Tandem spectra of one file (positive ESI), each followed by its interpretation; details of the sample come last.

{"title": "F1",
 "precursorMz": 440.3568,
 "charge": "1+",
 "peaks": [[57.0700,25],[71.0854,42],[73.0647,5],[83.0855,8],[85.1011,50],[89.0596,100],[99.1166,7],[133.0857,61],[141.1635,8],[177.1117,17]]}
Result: [M+NH4]+ of C22H46O7; a weak lead is CCCCCCCCCCOCCOCCOCCOCCOCCOCCO or something close to it. Class: Organooxygen compounds. Confidence 0.63. Retention time: 1173 s.
Structure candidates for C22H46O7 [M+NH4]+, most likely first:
- CCCCCCCCCCOCCOCCOCCOCCOCCOCCO 63%
- CC(C)CCCCCCCOCCOCCOCCOCCOCCOCCO 6%
- other 31%
Peaks:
- m/z 177.1117 C8H17O4+
- m/z 141.1635 C10H21+
- m/z 133.0857 C6H13O3+
- m/z 99.1166 C7H15+
- m/z 89.0596 C4H9O2+
- m/z 85.1011 C6H13+
- m/z 83.0855 C6H11+
- m/z 73.0647 C4H9O+
- m/z 71.0854 C5H11+
- m/z 57.0700 C4H9+

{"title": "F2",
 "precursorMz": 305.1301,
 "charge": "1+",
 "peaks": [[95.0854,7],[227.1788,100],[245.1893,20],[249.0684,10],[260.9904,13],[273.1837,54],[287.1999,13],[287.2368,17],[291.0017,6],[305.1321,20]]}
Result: Composition C12H27NaO3PS+; not identified further. Another ion of the same compound would help confirm this. Retention time: 1174 s.

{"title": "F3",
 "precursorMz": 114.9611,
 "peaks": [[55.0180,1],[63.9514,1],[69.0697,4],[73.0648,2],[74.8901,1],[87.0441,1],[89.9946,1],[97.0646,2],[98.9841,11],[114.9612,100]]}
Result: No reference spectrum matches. No formula scored well. Retention time: 1174 s.

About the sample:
Instrument: Q Exactive HF
Setting: river, Luxembourg monitoring
Material: river surface water
Extract: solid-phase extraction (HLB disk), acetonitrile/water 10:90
Method: LC-HRMS Q Exactive HF, positive mode
Data set: Occurrence and Distribution of Pharmaceuticals and their Transformation Products in Luxembourgish Surface
